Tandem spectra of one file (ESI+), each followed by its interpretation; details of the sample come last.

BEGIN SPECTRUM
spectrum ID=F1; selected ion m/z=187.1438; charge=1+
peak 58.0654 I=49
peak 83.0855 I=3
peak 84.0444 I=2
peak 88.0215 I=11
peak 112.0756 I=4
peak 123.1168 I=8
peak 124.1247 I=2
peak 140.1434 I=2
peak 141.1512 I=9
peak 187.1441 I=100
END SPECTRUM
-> Tentatively 2,2,6,6-tetramethyl-4-nitropiperidine, CC1(C)CC([N+](=O)[O-])CC(C)(C)N1 (C9H18N2O2, [M+H]+). RT 10.1 min.
Structure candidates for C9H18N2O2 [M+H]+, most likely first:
  2,2,6,6-tetramethyl-4-nitropiperidine, CC1(C)CC([N+](=O)[O-])CC(C)(C)N1 (61%)
  something else (39%)
Peaks:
  58.0654 = C3H8N+
  83.0855 = C6H11+
  112.0756 = C6H10NO+ (loss of C3H9NO)
  187.1441 = C9H19N2O2+ (precursor)

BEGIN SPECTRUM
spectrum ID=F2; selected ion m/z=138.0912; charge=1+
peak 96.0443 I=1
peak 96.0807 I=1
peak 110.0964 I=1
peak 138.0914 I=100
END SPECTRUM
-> Ion C8H12NO+, likely [M+H]+ of C8H11NO; structure open. RT 10.1 min.
Structure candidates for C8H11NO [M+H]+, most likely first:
  5-methyl-2,5,6,7-tetrahydropyrrolizin-3-one, CC1CCC2=CCC(=O)N21 (5%)
  2-prop-2-enyl-2,5-dihydro-1H-pyridin-6-one, C=CCC1C=CCC(=O)N1 (4%)
  2-methyl-4-propan-2-ylpyrrol-3-one, CC1=NC=C(C(C)C)C1=O (4%)
  something else (87%)
Peaks:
  96.0443 = C5H6NO+ (loss of C3H6)
  96.0807 = C6H10N+ (loss of C2H2O)
  110.0964 = C7H12N+ (loss of CO)
  138.0914 = C8H12NO+ (precursor)

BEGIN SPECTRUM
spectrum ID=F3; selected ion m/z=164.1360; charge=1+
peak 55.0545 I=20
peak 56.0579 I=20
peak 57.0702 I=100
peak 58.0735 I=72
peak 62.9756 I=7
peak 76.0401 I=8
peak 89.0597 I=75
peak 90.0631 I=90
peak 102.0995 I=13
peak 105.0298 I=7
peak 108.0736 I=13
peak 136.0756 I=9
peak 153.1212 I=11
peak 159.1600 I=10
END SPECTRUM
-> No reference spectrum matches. No formula scored well. Mass differences fit C4H8 to 108.0736. RT 10.1 min.

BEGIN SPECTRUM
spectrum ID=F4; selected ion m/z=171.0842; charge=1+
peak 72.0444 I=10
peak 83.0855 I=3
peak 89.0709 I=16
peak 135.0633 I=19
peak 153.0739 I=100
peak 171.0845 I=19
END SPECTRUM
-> Composition C8H12NO3+; not identified further. What was isolated is the M+1 isotope of that ion. RT 10.1 min.

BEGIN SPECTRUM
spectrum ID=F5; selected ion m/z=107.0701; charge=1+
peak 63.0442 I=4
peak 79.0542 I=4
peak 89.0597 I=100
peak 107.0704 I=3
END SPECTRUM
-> [M+H]+ of C4H10O3; a weak lead is Diethylene glycol, OCCOCCO or something close to it. Class: Organooxygen compounds. RT 10.2 min.
Structure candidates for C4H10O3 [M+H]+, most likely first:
  Diethylene glycol, OCCOCCO (47%)
  something else (53%)
Peaks:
  63.0442 = C2H7O2+ (loss of C2H4O)
  89.0597 = C4H9O2+ (loss of H2O)
  107.0704 = C4H11O3+ (precursor)

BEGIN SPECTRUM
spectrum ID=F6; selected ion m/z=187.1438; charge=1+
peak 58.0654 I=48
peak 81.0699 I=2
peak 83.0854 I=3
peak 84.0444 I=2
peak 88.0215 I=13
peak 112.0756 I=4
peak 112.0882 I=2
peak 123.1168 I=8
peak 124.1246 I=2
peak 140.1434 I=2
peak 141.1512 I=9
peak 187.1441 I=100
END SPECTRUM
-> Tentatively 2,2,6,6-tetramethyl-4-nitropiperidine, CC1(C)CC([N+](=O)[O-])CC(C)(C)N1 (C9H18N2O2, [M+H]+). RT 10.2 min.
Structure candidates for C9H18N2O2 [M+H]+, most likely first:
  2,2,6,6-tetramethyl-4-nitropiperidine, CC1(C)CC([N+](=O)[O-])CC(C)(C)N1 (61%)
  something else (39%)
Peaks:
  58.0654 = C3H8N+
  83.0854 = C6H11+
  112.0756 = C6H10NO+ (loss of C3H9NO)
  187.1441 = C9H19N2O2+ (precursor)

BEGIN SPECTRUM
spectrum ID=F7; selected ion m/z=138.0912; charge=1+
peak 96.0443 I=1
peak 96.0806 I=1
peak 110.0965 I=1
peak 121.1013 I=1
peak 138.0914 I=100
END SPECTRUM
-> Ion C8H12NO+, likely [M+H]+ of C8H11NO; structure open. RT 10.2 min.
Structure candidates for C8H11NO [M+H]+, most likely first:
  3-propan-2-yl-3H-pyridin-2-one, CC(C)C1C=CC=NC1=O (11%)
  5-methyl-2,5,6,7-tetrahydropyrrolizin-3-one, CC1CCC2=CCC(=O)N21 (6%)
  2-prop-2-enyl-2,5-dihydro-1H-pyridin-6-one, C=CCC1C=CCC(=O)N1 (4%)
  something else (79%)
Peaks:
  96.0443 = C5H6NO+ (loss of C3H6)
  96.0806 = C6H10N+ (loss of C2H2O)
  110.0965 = C7H12N+ (loss of CO)
  138.0914 = C8H12NO+ (precursor)

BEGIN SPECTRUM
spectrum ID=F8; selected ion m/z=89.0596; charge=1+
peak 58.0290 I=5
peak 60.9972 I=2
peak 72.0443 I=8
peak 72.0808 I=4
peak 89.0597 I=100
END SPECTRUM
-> Ion formula probably C4H9O2+. This ion alone may not settle the call. RT 10.2 min.

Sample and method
Organism or sample type: Mus musculus
Mass spectrometer: Thermo Exactive Plus Orbitrap
Material: bone marrow-derived macrophages
Genotype: wild type
Method: HILIC, positive mode
Treatment: cystine starvation plus LPS
Time: 9 h
Run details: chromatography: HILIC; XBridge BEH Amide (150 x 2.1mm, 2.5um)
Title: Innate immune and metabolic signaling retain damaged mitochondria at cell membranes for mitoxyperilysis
